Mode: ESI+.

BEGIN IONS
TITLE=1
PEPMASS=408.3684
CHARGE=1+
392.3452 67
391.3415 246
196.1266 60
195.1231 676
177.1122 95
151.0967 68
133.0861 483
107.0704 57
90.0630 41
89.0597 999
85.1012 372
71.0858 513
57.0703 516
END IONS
Tentatively 2-[2-[2-(2-tetradecoxyethoxy)ethoxy]ethoxy]ethanol, CCCCCCCCCCCCCCOCCOCCOCCOCCO or a related isomer (C22H46O5, [M+NH4]+). Confidence 0.69. Observed at 6.4 min.
Peak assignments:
- m/z 57.0703 C4H9+
- m/z 71.0858 C5H11+
- m/z 85.1012 C6H13+
- m/z 107.0704 C4H11O3+
- m/z 151.0967 C6H15O4+
- m/z 195.1231 C8H19O5+
- m/z 391.3415 C22H47O5+ loss of NH3
Candidates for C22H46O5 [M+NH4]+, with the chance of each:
- 69% 2-[2-[2-(2-tetradecoxyethoxy)ethoxy]ethoxy]ethanol, CCCCCCCCCCCCCCOCCOCCOCCOCCO
- 31% something else

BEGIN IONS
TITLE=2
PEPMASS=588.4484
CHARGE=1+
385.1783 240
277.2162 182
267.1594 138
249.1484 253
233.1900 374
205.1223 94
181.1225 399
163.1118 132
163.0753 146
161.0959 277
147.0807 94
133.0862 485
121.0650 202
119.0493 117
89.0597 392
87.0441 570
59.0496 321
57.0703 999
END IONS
Best ion formula, uncertain: C32H62NO8+. This spectrum alone may not be enough to confirm it. Confidence 0.71. Observed at 6.4 min.
Peak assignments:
- m/z 57.0703 C4H9+
- m/z 59.0496 C3H7O+
- m/z 87.0441 C4H7O2+
- m/z 119.0493 C8H7O+
- m/z 121.0650 C8H9O+
- m/z 147.0807 C10H11O+
- m/z 161.0959 C11H13O+
- m/z 163.0753 C10H11O2+
- m/z 163.1118 C11H15O+
- m/z 181.1225 C11H17O2+
- m/z 205.1223 C13H17O2+
- m/z 233.1900 C16H25O+
- m/z 249.1484 C15H21O3+
- m/z 267.1594 C15H23O4+
- m/z 277.2162 C18H29O2+

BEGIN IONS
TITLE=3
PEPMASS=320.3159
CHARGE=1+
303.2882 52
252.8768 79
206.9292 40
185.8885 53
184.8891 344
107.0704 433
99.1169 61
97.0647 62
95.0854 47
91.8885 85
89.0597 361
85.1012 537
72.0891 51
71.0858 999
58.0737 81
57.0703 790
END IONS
Ion C18H42NO3+, likely [M+NH4]+ of C18H38O3; structure open. Confidence 0.84. Observed at 6.4 min.
Peak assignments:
- m/z 57.0703 C4H9+
- m/z 71.0858 C5H11+
- m/z 85.1012 C6H13+
- m/z 95.0854 C7H11+
- m/z 97.0647 C6H9O+
- m/z 99.1169 C7H15+
- m/z 107.0704 C4H11O3+
Candidates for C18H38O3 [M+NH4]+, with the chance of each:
- 24% 1-(1-dodecoxypropan-2-yloxy)propan-2-ol, CCCCCCCCCCCCOCC(C)OCC(C)O
- 76% something else

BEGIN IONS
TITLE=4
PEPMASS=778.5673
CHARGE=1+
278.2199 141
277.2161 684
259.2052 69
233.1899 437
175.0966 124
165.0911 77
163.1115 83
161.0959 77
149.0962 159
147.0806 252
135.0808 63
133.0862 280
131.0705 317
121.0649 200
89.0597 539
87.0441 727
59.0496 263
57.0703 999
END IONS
Best ion formula, uncertain: C41H80NO12+. Confidence 0.80. Observed at 6.4 min.
Peak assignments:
- m/z 57.0703 C4H9+
- m/z 59.0496 C3H7O+
- m/z 87.0441 C4H7O2+
- m/z 121.0649 C8H9O+
- m/z 131.0705 C6H11O3+
- m/z 135.0808 C9H11O+
- m/z 147.0806 C10H11O+
- m/z 149.0962 C10H13O+
- m/z 161.0959 C11H13O+
- m/z 163.1115 C11H15O+
- m/z 165.0911 C10H13O2+
- m/z 175.0966 C8H15O4+
- m/z 233.1899 C16H25O+
- m/z 259.2052 C18H27O+
- m/z 277.2161 C18H29O2+

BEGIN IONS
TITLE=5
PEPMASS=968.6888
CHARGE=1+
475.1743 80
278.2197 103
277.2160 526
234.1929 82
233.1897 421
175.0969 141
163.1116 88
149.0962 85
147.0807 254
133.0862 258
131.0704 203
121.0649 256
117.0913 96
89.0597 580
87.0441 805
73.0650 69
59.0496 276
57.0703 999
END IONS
Small ions: 163.1116 C11H15O+, 149.0962 C10H13O+, 133.0862 C6H13O3+, 131.0704 C6H11O3+, 121.0649 C8H9O+, 117.0913 C6H13O2+, 89.0597 C4H9O2+, 87.0441 C4H7O2+, 73.0650 C4H9O+, 59.0496 C3H7O+, 57.0703 C4H9+. No confident formula. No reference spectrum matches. Observed at 6.5 min.

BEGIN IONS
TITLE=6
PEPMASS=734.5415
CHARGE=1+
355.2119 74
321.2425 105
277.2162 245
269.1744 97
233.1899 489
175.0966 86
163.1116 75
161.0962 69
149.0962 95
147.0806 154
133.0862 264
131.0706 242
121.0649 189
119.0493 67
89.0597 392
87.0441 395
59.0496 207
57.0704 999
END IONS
Ion C39H76NO11+, likely [M+NH4]+ of C39H72O11; structure open. Confidence 0.90. Observed at 6.5 min.
Peak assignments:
- m/z 57.0704 C4H9+
- m/z 59.0496 C3H7O+
- m/z 87.0441 C4H7O2+
- m/z 119.0493 C8H7O+
- m/z 121.0649 C8H9O+
- m/z 131.0706 C6H11O3+
- m/z 147.0806 C10H11O+
- m/z 149.0962 C10H13O+
- m/z 161.0962 C11H13O+
- m/z 163.1116 C11H15O+
- m/z 175.0966 C8H15O4+
- m/z 233.1899 C16H25O+
- m/z 269.1744 C15H25O4+
- m/z 277.2162 C18H29O2+
- m/z 321.2425 C20H33O3+
- m/z 355.2119 C19H31O6+

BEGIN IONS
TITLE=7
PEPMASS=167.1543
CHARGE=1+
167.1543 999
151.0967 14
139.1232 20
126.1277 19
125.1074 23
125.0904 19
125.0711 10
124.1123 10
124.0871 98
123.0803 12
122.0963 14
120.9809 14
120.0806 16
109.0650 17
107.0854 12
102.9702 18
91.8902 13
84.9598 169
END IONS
Best ion formula, uncertain: C10H19N2+. This spectrum alone may not be enough to confirm it. Observed at 6.5 min.

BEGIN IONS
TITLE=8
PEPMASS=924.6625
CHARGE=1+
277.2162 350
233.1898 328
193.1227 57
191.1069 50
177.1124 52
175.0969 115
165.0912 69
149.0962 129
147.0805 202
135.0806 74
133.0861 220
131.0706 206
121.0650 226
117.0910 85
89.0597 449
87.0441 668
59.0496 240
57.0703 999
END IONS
Best ion formula, uncertain: C48H94NO15+. Confidence 0.51. Observed at 6.5 min.
Peak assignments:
- m/z 57.0703 C4H9+
- m/z 59.0496 C3H7O+
- m/z 87.0441 C4H7O2+
- m/z 89.0597 C4H9O2+
- m/z 117.0910 C6H13O2+
- m/z 121.0650 C8H9O+
- m/z 131.0706 C6H11O3+
- m/z 133.0861 C6H13O3+
- m/z 135.0806 C9H11O+
- m/z 147.0805 C10H11O+
- m/z 149.0962 C10H13O+
- m/z 165.0912 C10H13O2+
- m/z 175.0969 C8H15O4+
- m/z 177.1124 C8H17O4+
- m/z 191.1069 C12H15O2+
- m/z 193.1227 C12H17O2+
- m/z 233.1898 C16H25O+
- m/z 277.2162 C18H29O2+

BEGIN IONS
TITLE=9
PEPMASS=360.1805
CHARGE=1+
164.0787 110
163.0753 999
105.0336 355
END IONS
Likely Di(propylene glycol) dibenzoate, CC(COCC(C)OC(=O)c1ccccc1)OC(=O)c1ccccc1 or a close isomer (C20H22O5, [M+NH4]+). Confidence 0.83. Observed at 6.5 min.
Peak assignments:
- m/z 105.0336 C7H5O+
- m/z 163.0753 C10H11O2+
Candidates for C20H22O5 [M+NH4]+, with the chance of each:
- 43% Di(propylene glycol) dibenzoate, CC(COCC(C)OC(=O)c1ccccc1)OC(=O)c1ccccc1
- 14% 2-(2-benzoyloxypropoxy)propyl benzoate, CC(COC(=O)c1ccccc1)OCC(C)OC(=O)c1ccccc1
- 6% 2-(1-benzoyloxypropan-2-yloxy)propyl benzoate, CC(COC(=O)c1ccccc1)OC(C)COC(=O)c1ccccc1
- 4% 3-(3-benzoyloxypropoxy)propyl benzoate, O=C(OCCCOCCCOC(=O)c1ccccc1)c1ccccc1
- 33% something else

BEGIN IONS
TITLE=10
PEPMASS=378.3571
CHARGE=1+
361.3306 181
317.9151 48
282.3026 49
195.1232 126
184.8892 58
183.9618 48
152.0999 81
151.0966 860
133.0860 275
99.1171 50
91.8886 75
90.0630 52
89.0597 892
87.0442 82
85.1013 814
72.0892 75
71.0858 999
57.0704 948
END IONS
Tentatively 2-[2-(2-pentadecoxyethoxy)ethoxy]ethanol, CCCCCCCCCCCCCCCOCCOCCOCCO or a related isomer (C21H44O4, [M+NH4]+). Confidence 0.51. Observed at 6.5 min.
Peak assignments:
- m/z 57.0704 C4H9+
- m/z 71.0858 C5H11+
- m/z 85.1013 C6H13+
- m/z 87.0442 C4H7O2+
- m/z 99.1171 C7H15+
- m/z 151.0966 C6H15O4+
- m/z 361.3306 C21H45O4+ loss of NH3
Candidates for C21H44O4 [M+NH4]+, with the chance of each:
- 29% 2-[2-(2-pentadecoxyethoxy)ethoxy]ethanol, CCCCCCCCCCCCCCCOCCOCCOCCO
- 71% something else

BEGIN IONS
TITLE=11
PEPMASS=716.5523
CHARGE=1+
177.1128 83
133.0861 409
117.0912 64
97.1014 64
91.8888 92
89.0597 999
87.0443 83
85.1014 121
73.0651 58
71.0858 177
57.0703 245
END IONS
Tentatively CCCCCCCCCCCCCCOCCOCCOCCOCCOCCOCCOCCOCCOCCOCCOCCO or a related isomer (C36H74O12, [M+NH4]+). Confidence 0.55. Observed at 6.5 min.
Peak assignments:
- m/z 57.0703 C4H9+
- m/z 71.0858 C5H11+
- m/z 73.0651 C4H9O+
- m/z 85.1014 C6H13+
- m/z 87.0443 C4H7O2+
- m/z 89.0597 C4H9O2+
- m/z 97.1014 C7H13+
- m/z 117.0912 C6H13O2+
- m/z 133.0861 C6H13O3+
- m/z 177.1128 C8H17O4+
Candidates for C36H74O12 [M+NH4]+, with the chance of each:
- 55% CCCCCCCCCCCCCCOCCOCCOCCOCCOCCOCCOCCOCCOCCOCCOCCO
- 45% something else

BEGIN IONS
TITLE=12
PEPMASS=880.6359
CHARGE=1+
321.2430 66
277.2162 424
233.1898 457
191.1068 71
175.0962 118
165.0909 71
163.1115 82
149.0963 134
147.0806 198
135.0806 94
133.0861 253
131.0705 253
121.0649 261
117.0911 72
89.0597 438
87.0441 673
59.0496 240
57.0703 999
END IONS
Small ions: 149.0963 C10H13O+, 135.0806 C9H11O+, 133.0861 C6H13O3+, 131.0705 C6H11O3+, 121.0649 C8H9O+, 117.0911 C6H13O2+, 89.0597 C4H9O2+, 87.0441 C4H7O2+, 59.0496 C3H7O+, 57.0703 C4H9+. No confident formula. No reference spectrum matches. Observed at 6.5 min.

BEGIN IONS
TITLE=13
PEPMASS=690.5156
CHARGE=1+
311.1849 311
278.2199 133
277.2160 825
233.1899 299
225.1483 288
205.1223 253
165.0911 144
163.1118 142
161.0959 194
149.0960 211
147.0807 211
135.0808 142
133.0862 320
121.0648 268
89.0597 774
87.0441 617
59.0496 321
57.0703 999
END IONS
Ion C37H72NO10+, likely [M+NH4]+ of C37H68O10; structure open. Confidence 0.86. Observed at 6.5 min.
Peak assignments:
- m/z 57.0703 C4H9+
- m/z 59.0496 C3H7O+
- m/z 87.0441 C4H7O2+
- m/z 121.0648 C8H9O+
- m/z 135.0808 C9H11O+
- m/z 147.0807 C10H11O+
- m/z 149.0960 C10H13O+
- m/z 161.0959 C11H13O+
- m/z 163.1118 C11H15O+
- m/z 165.0911 C10H13O2+
- m/z 205.1223 C13H17O2+
- m/z 225.1483 C13H21O3+
- m/z 233.1899 C16H25O+
- m/z 277.2160 C18H29O2+
- m/z 311.1849 C17H27O5+

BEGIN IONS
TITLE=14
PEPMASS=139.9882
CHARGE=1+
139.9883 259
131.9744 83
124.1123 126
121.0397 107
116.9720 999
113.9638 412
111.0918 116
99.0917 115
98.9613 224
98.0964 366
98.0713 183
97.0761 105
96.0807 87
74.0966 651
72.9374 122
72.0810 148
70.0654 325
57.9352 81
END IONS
Reads as inorganic or metal-containing ion. Confidence 0.80. Observed at 6.6 min.

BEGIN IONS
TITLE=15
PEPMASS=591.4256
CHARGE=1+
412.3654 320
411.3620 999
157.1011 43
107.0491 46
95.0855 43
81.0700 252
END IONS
Tentatively CCC(CCC(C)C1CCC2C3C(=O)C=C4CC(OC5OC(CO)C(O)C(O)C5O)CCC4(C)C3CCC12C)C(C)C or a related isomer (C35H58O7, [M+H]+). Confidence 0.66. Observed at 6.6 min.
Peak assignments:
- m/z 81.0700 C6H9+
- m/z 95.0855 C7H11+
- m/z 107.0491 C7H7O+
- m/z 157.1011 C12H13+
- m/z 411.3620 C29H47O+
Candidates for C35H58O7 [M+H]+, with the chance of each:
- 66% CCC(CCC(C)C1CCC2C3C(=O)C=C4CC(OC5OC(CO)C(O)C(O)C5O)CCC4(C)C3CCC12C)C(C)C
- 34% something else

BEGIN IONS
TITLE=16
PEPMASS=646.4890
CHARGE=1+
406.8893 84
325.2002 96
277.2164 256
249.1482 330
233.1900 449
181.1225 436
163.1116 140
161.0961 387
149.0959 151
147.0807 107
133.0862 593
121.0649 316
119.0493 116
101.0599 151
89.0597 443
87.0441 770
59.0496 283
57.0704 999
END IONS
Ion C35H68NO9+, likely [M+NH4]+ of C35H64O9; structure open. Confidence 0.88. Observed at 6.6 min.
Peak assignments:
- m/z 57.0704 C4H9+
- m/z 59.0496 C3H7O+
- m/z 87.0441 C4H7O2+
- m/z 101.0599 C5H9O2+
- m/z 119.0493 C8H7O+
- m/z 121.0649 C8H9O+
- m/z 147.0807 C10H11O+
- m/z 149.0959 C10H13O+
- m/z 161.0961 C11H13O+
- m/z 163.1116 C11H15O+
- m/z 181.1225 C11H17O2+
- m/z 233.1900 C16H25O+
- m/z 249.1482 C15H21O3+
- m/z 277.2164 C18H29O2+
- m/z 325.2002 C18H29O5+

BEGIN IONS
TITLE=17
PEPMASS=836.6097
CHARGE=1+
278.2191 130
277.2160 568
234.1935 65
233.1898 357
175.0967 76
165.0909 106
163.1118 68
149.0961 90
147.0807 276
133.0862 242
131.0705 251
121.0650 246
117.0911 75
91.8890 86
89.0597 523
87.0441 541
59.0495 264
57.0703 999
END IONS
Small ions: 163.1118 C11H15O+, 149.0961 C10H13O+, 133.0862 C6H13O3+, 131.0705 C6H11O3+, 121.0650 C8H9O+, 117.0911 C6H13O2+, 89.0597 C4H9O2+, 87.0441 C4H7O2+, 59.0495 C3H7O+, 57.0703 C4H9+. No confident formula. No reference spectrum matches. Observed at 6.6 min.

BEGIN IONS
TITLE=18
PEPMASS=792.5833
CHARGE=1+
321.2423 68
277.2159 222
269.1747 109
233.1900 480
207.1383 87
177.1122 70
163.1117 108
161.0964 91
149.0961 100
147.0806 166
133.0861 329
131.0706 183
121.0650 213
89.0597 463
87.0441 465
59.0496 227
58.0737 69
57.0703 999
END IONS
Ion C42H82NO12+, likely [M+NH4]+ of C42H78O12; structure open. This scan alone may not settle the call. Confidence 0.75. Observed at 6.6 min.
Peak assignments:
- m/z 57.0703 C4H9+
- m/z 59.0496 C3H7O+
- m/z 87.0441 C4H7O2+
- m/z 121.0650 C8H9O+
- m/z 131.0706 C6H11O3+
- m/z 147.0806 C10H11O+
- m/z 149.0961 C10H13O+
- m/z 161.0964 C11H13O+
- m/z 163.1117 C11H15O+
- m/z 207.1383 C13H19O2+
- m/z 233.1900 C16H25O+
- m/z 269.1747 C15H25O4+
- m/z 277.2159 C18H29O2+
- m/z 321.2423 C20H33O3+

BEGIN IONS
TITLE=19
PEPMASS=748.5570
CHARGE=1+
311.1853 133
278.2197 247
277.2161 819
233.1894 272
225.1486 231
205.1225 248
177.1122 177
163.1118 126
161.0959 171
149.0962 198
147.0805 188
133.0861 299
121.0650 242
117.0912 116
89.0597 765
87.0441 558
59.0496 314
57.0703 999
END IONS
Ion C40H78NO11+, likely [M+NH4]+ of C40H74O11; structure open. Confidence 0.81. Observed at 6.7 min.
Peak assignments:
- m/z 57.0703 C4H9+
- m/z 59.0496 C3H7O+
- m/z 87.0441 C4H7O2+
- m/z 117.0912 C6H13O2+
- m/z 121.0650 C8H9O+
- m/z 147.0805 C10H11O+
- m/z 149.0962 C10H13O+
- m/z 161.0959 C11H13O+
- m/z 163.1118 C11H15O+
- m/z 205.1225 C13H17O2+
- m/z 225.1486 C13H21O3+
- m/z 233.1894 C16H25O+
- m/z 277.2161 C18H29O2+
- m/z 311.1853 C17H27O5+

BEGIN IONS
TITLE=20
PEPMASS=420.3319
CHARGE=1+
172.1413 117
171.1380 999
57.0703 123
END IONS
Likely Triethylene glycol bis(2-ethylhexanoate), CCCCC(CC)C(=O)OCCOCCOCCOC(=O)C(CC)CCCC (C22H42O6, [M+NH4]+). Confidence 0.86. Observed at 6.7 min.
Peak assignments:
- m/z 57.0703 C4H9+ (piece *CCCC)
- m/z 171.1380 C10H19O2+ (piece *CCOC(=O)C(CC)CCCC)
Candidates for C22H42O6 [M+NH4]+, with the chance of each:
- 86% Triethylene glycol bis(2-ethylhexanoate), CCCCC(CC)C(=O)OCCOCCOCCOC(=O)C(CC)CCCC
- 14% something else

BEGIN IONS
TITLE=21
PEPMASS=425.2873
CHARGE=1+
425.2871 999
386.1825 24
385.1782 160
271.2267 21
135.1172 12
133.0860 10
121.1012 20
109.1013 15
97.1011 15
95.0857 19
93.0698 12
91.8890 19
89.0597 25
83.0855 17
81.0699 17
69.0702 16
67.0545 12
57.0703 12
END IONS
The ion is C22H42NaO6+. Another ion of the same compound would help confirm this. Observed at 6.7 min.

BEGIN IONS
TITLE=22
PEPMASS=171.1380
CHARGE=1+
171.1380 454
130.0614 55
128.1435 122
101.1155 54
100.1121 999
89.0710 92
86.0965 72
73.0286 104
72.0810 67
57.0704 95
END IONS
Best ion formula, uncertain: C10H19O2+. Much of the strong signal is not assigned to this ion. Observed at 6.7 min.

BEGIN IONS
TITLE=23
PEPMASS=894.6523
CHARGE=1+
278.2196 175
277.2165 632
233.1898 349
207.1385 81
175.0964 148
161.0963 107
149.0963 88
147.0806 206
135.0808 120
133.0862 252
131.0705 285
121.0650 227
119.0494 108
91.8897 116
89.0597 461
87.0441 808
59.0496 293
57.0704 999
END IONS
Small ions: 149.0963 C10H13O+, 135.0808 C9H11O+, 133.0862 C6H13O3+, 131.0705 C6H11O3+, 121.0650 C8H9O+, 89.0597 C4H9O2+, 87.0441 C4H7O2+, 59.0496 C3H7O+, 57.0704 C4H9+. No confident formula. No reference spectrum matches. Observed at 6.7 min.

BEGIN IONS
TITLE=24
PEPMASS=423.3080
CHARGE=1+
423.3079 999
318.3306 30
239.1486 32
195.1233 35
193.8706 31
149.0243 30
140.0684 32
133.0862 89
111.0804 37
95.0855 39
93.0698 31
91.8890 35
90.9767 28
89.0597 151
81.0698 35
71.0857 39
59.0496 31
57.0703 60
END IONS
Small ions: 133.0862 C6H13O3+, 111.0804 C7H11O+, 95.0855 C7H11+, 93.0698 C7H9+, 89.0597 C4H9O2+, 81.0698 C6H9+, 71.0857 C5H11+, 59.0496 C3H7O+, 57.0703 C4H9+. No confident formula. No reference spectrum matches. Observed at 6.8 min.

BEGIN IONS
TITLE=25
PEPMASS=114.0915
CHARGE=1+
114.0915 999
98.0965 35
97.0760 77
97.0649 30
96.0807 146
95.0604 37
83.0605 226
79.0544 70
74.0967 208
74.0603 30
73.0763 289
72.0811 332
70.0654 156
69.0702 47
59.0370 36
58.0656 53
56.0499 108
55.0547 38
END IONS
Ion C6H12NO+, likely [M+H]+ of C6H11NO; structure open. Confidence 0.77. Observed at 6.8 min.
Peak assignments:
- m/z 55.0547 C4H7+ loss of C2H5NO
- m/z 56.0499 C3H6N+ loss of C3H6O
- m/z 58.0656 C3H8N+ loss of C3H4O
- m/z 69.0702 C5H9+ loss of CH3NO
- m/z 70.0654 C4H8N+ loss of C2H4O
- m/z 72.0811 C4H10N+ loss of C2H2O
- m/z 74.0603 C3H8NO+ loss of C3H4
- m/z 79.0544 C6H7+ loss of H2O + NH3
- m/z 96.0807 C6H10N+ loss of H2O
- m/z 97.0649 C6H9O+ loss of NH3
- m/z 114.0915 C6H12NO+ precursor

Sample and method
Organism: Homo sapiens
Instrument: Q Exactive
Study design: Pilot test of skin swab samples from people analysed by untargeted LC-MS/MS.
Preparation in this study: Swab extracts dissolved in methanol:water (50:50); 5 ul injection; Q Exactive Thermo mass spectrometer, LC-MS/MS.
Extract: methanol:water (50:50)
Method: Q Exactive, LC-MS/MS
Material: skin swab
Title: CMI Loreal pilot swab samples test
Repository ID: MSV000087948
